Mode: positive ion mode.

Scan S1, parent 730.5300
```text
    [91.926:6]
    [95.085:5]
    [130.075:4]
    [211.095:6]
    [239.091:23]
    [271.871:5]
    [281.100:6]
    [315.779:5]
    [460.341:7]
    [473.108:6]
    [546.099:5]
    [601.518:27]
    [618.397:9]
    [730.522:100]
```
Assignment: Tentative composition C40H75NO8P+. The selected precursor is its M+2 isotope peak. Observed at 6.4 min.

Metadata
Acquired on: Q-Exactive
Run type: blank
Project: Corn Time Laps II
Keywords: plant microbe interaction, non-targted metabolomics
